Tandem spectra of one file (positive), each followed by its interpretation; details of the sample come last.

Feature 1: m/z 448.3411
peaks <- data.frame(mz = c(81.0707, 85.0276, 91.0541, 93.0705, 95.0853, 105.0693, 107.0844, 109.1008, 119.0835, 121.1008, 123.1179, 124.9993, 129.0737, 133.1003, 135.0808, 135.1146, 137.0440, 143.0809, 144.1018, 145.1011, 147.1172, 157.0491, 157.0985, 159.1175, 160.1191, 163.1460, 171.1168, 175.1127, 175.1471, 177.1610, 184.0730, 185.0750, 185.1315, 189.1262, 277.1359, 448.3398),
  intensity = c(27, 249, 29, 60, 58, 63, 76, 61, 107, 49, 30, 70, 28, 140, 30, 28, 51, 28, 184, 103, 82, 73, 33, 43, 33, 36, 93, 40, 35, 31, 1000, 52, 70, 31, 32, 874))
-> Formula candidates: C27H46NO4+ (score 0.86, explains 73%). Top candidate: [M+H]+ of C27H45NO4. Under C27H46NO4+: assigned ions: 185.1315 C14H17+, 171.1168 C13H15+, 157.0491 C7H9O4+, 147.1172 C11H15+, 145.1011 C11H13+, 144.1018 C7H14NO2+, 133.1003 C10H13+, 121.1008 C9H13+, 109.1008 C8H13+, 107.0844 C8H11+, 105.0693 C8H9+, 95.0853 C7H11+, 93.0705 C7H9+, 85.0276 C4H5O2+. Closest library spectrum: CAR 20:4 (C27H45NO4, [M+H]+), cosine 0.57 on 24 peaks; too weak to name it. Eluted at 6.5 min.

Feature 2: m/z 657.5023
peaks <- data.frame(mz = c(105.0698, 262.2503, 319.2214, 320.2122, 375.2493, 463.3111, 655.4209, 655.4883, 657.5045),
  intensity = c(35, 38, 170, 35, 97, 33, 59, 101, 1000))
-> By mass alone: 105.0698 C8H9+. Formula candidates: C36H69N2O8+ (score 0.35, explains 78%). Eluted at 10.2 min.

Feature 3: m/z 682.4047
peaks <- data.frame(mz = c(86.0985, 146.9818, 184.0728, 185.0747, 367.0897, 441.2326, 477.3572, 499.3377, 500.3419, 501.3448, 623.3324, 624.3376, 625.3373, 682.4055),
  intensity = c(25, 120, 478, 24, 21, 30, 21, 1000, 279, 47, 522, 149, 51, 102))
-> Tentatively the lipid PC 26:3;O (C34H62NO9P, [M+Na]+). Eluted at 7.5 min.
Peak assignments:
  146.9818 C2H5NaO4P+
  623.3324 C31H53NaO9P+ (loss of C3H9N)
  682.4055 C34H62NNaO9P+ precursor

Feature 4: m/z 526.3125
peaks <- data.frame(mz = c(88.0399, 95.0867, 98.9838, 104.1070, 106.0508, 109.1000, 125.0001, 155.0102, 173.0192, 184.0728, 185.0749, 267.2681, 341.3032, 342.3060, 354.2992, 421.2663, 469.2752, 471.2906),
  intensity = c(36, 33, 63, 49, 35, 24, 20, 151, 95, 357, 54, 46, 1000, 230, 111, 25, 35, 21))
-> Tentatively the lipid LPS 18:0 (C24H48NO9P, [M+H]+). Eluted at 6.9 min.
Peak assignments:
  98.9838 H4O4P+
  104.1070 C5H14NO+
  155.0102 C3H8O5P+
  267.2681 C18H35O+
  341.3032 C21H41O3+
  354.2992 C21H40NO3+

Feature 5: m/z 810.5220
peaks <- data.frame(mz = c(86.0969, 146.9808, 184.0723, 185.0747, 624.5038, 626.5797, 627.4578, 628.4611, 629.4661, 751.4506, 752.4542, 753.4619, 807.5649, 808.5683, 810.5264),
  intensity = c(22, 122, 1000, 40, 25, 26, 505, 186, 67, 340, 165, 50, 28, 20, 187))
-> Tentative composition C42H78NNaO10P+. This ion alone may not settle the call. Eluted at 12.1 min.
Peak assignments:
  146.9808 C2H5NaO4P+
  751.4506 C39H69NaO10P+ (loss of C3H9N)
  753.4619 C39H71NaO10P+ (loss of C3H7N)
  810.5264 C42H78NNaO10P+ precursor

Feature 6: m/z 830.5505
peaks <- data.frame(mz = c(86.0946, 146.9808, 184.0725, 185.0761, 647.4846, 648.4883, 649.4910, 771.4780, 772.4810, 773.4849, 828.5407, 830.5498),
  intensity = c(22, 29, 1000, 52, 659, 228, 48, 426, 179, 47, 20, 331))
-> Tentative composition C42H82NNaO11P+. Eluted at 7.7 min.
Peak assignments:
  771.4780 C39H73NaO11P+ (loss of C3H9N)
  830.5498 C42H82NNaO11P+ precursor

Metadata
Organism: Homo sapiens
Mass spectrometer: maXis
Study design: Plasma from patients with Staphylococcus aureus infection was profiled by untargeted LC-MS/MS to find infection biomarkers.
Sample metadata: material: plasma
Study: S aureus infection biomarkers
MassIVE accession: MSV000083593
